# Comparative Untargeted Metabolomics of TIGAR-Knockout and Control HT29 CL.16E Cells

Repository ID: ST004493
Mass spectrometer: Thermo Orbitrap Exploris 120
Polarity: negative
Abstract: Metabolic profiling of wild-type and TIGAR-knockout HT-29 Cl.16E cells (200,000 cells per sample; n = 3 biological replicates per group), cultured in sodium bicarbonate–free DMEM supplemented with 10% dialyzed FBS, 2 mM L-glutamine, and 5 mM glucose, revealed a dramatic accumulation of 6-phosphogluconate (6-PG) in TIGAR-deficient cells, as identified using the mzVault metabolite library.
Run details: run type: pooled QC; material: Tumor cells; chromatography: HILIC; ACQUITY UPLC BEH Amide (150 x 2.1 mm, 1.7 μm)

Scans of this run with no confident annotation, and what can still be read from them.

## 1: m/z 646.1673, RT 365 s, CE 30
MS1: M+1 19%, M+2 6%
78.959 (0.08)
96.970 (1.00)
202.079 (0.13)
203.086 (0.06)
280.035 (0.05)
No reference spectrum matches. Ranked ion formulas (unconfirmed): C23H38NO16P2- (100% of fragment height). The first would be C23H39NO16P2 as [M-H]-. If C23H38NO16P2-: fragments: 280.035 C5H16NO8P2-, 96.970 H2O4P-, 78.959 O3P-.

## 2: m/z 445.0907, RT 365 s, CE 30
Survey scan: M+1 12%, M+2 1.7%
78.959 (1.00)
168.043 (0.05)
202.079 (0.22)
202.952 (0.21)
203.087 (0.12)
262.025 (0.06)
Likely inorganic or metal-containing ion.

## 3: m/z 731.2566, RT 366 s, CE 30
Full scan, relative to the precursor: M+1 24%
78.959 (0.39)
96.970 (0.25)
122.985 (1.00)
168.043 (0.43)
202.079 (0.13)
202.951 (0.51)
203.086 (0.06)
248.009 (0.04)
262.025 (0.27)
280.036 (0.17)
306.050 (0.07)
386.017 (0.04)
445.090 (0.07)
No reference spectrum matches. Ranked ion formulas (unconfirmed): C28H49N2O16P2- (98% of fragment height).

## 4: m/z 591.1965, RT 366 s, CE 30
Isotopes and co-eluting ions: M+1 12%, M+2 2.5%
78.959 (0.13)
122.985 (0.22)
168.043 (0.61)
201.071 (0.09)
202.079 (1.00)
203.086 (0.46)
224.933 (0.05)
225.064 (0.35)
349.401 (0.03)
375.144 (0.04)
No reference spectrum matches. Ranked ion formulas (unconfirmed): C24H36N2O13P- (92% of fragment height).

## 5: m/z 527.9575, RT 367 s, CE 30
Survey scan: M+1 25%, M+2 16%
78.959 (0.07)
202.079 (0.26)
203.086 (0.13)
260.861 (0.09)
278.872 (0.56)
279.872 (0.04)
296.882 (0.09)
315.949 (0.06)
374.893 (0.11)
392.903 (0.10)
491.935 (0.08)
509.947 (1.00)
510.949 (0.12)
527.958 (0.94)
Likely inorganic or metal-containing ion.

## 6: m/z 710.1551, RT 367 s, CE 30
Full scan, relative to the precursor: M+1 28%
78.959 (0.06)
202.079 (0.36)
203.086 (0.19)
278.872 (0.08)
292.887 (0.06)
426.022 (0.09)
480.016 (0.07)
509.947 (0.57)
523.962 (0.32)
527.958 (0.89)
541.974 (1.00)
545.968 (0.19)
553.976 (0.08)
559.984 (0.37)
Likely multiply charged ion. This ion alone may not settle the call.

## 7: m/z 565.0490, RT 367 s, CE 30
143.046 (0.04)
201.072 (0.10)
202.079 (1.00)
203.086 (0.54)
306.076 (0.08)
Ion C15H23N2O17P2-, likely [M-H]- of C15H24N2O17P2; structure open.
Candidates for C15H24N2O17P2 [M-H]-, with the chance of each: Uridine diphosphate glucose, O=c1nc(O)ccn1C1OC(COP(=O)(O)OP(=O)(O)OC2OC(CO)C(O)C(O)C2O)C(O)C1O, p=30%; none of these, p=70%
Peak assignments: 143.046 C5H7N2O3-

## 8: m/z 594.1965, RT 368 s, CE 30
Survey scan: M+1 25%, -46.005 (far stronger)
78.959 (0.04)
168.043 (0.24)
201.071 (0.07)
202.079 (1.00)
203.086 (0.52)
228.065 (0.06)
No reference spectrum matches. Ranked ion formulas (unconfirmed): C24H37NO14P- (88% of fragment height). If C24H37NO14P-: peaks explained: 228.065 C6H15NO6P-, 168.043 C4H11NO4P-.

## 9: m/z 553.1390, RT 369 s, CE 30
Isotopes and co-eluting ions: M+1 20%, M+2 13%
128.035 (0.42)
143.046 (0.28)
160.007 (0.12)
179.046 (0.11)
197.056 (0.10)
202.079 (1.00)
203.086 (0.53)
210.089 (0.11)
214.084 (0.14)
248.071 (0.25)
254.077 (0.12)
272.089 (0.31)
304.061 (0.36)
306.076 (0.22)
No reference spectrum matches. Ranked ion formulas (unconfirmed): C26H25N4O8S- (100% of fragment height).

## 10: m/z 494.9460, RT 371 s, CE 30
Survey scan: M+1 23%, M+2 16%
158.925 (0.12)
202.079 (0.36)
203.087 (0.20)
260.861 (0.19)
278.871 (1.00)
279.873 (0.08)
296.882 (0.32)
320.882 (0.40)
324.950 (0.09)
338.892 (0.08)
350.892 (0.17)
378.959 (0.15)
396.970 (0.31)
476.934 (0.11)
Likely inorganic or metal-containing ion.

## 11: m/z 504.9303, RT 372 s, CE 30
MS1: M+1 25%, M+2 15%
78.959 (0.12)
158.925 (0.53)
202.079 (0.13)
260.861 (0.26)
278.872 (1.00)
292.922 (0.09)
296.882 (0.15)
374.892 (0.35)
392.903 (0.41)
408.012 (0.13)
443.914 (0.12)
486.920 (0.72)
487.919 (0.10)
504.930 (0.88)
Likely inorganic or metal-containing ion.

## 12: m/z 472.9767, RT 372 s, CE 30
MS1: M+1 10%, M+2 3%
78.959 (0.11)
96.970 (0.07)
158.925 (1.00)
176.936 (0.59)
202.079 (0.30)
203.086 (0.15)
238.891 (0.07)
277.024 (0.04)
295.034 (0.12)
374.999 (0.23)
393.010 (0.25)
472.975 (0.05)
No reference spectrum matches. No confident formula. Mass differences fit HPO3 to 393.010, H3PO4 to 374.999.

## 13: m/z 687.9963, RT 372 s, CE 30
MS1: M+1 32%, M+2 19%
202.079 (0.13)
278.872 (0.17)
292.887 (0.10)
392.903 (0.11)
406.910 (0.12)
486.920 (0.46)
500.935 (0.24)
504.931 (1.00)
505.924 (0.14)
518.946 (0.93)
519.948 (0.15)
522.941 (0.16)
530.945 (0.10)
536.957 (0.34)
Likely inorganic or metal-containing ion.

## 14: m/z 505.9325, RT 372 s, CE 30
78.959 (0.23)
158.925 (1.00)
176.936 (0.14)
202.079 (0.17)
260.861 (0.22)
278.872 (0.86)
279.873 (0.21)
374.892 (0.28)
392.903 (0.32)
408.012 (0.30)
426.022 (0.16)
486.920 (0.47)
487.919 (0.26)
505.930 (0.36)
Likely inorganic or metal-containing ion. The spectrum may be mixed.

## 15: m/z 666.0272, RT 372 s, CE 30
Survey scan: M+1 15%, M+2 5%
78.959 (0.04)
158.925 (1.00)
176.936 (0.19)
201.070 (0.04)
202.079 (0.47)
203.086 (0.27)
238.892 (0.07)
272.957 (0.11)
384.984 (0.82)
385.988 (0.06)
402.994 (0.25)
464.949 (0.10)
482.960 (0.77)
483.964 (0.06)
Likely inorganic or metal-containing ion.

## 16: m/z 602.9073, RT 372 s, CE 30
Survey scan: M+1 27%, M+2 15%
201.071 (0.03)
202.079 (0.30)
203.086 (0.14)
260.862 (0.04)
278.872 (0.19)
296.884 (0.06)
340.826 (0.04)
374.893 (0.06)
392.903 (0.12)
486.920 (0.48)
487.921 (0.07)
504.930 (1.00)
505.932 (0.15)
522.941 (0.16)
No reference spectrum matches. No confident formula. Mass differences fit HPO3 to 522.941, H3PO4 to 504.930.

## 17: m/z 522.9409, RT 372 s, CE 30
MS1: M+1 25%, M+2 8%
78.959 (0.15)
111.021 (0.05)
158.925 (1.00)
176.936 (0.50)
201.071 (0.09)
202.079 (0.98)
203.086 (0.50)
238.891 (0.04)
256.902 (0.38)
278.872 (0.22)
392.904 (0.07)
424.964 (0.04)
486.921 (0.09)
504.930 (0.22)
Likely inorganic or metal-containing ion.

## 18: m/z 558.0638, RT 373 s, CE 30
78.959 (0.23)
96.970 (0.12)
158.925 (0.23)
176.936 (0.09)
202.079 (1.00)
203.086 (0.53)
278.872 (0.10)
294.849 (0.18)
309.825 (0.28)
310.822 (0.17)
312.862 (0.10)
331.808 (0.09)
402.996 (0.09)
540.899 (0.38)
Ion C15H22N5O14P2-, likely [M-H]- of C15H23N5O14P2; structure open.
Candidates for C15H23N5O14P2 [M-H]-, with the chance of each: Adenosine 5'-diphosphoribose, Nc1ncnc2c1ncn2C1OC(COP(=O)(O)OP(=O)(O)OCC2OC(O)C(O)C2O)C(O)C1O, p=21%; 1-(5-phospho-ribosyl)-5'-AMP, N=c1c2ncn(C3OC(COP(=O)(O)O)C(O)C3O)c2ncn1C1OC(COP(=O)(O)O)C(O)C1O, p=13%; ribofuranosyl-ADP, Nc1ncnc2c1ncn2C1OC(COP(=O)(O)OP(=O)(O)OC2OC(CO)C(O)C2O)C(O)C1O, p=6%; none of these, p=60%
Peak assignments: 78.959 O3P-; 96.970 H2O4P-

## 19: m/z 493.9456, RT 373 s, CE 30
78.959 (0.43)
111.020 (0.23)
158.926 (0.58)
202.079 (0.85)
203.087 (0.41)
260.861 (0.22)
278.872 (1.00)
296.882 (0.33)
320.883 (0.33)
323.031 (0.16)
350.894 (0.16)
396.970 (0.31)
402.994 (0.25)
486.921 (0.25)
Likely multiply charged ion. This ion alone may not settle the call.

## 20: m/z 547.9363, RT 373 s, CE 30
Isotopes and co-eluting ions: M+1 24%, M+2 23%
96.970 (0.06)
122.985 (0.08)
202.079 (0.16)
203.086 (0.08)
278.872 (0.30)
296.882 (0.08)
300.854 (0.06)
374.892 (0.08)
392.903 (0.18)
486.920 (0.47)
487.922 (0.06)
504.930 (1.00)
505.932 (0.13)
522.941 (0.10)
Best ion formula, uncertain: C17H11NO14PS2-.
Peak assignments: 96.970 H2O4P-; 504.930 C16H10O13PS2- loss of HNCO

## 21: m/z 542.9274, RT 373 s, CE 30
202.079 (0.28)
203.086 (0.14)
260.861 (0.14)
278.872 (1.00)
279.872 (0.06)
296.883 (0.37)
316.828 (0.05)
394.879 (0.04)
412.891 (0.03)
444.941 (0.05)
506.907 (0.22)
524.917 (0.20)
Likely inorganic or metal-containing ion. The spectrum may be mixed.

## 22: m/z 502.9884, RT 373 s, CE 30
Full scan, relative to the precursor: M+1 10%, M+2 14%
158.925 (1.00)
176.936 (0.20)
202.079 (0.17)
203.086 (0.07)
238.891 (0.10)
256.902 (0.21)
Best ion formula, uncertain: C10H14N6O12P3-. Some main peaks are unassigned, so the spectrum may be mixed.

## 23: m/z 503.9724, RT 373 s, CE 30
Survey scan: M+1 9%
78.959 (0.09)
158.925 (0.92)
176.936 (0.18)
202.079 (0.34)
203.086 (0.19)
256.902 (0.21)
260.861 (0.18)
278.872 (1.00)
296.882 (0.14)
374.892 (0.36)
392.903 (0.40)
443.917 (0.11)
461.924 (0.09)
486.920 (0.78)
Best ion formula, uncertain: C10H13N5O13P3-.

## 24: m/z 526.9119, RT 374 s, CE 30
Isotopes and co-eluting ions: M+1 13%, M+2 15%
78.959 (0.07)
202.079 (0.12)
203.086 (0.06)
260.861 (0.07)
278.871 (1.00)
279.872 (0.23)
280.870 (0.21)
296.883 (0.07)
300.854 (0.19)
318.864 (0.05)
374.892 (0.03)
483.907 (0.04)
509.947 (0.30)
Likely inorganic or metal-containing ion.

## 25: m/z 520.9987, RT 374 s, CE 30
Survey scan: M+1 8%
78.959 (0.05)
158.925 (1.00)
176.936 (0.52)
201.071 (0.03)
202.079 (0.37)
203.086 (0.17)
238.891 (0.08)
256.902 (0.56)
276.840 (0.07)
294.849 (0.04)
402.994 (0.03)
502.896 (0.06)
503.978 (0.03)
Best ion formula, uncertain: C10H16N6O13P3-. Some main peaks are unassigned, so the spectrum may be mixed.

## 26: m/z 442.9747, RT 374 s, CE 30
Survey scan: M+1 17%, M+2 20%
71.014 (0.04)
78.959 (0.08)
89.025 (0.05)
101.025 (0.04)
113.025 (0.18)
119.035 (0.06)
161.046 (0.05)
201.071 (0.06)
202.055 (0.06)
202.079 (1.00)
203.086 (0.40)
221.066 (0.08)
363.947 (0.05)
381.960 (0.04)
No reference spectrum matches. No confident formula.

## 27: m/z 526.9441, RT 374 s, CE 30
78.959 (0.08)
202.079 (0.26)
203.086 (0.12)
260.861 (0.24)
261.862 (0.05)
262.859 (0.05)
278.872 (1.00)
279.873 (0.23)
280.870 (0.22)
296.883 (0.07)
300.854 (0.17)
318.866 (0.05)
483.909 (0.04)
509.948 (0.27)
Likely inorganic or metal-containing ion. The spectrum may be mixed.

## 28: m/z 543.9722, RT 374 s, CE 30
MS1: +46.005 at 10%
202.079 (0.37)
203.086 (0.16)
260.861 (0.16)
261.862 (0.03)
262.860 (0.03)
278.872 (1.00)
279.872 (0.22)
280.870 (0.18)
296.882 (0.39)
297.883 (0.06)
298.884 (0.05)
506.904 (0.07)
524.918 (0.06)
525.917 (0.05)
Likely inorganic or metal-containing ion.

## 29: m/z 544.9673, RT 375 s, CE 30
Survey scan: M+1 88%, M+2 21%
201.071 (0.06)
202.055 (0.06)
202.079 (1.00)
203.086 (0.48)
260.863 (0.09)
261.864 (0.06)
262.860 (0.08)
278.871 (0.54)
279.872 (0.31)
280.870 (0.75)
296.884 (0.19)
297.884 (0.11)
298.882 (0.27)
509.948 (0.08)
Likely inorganic or metal-containing ion.
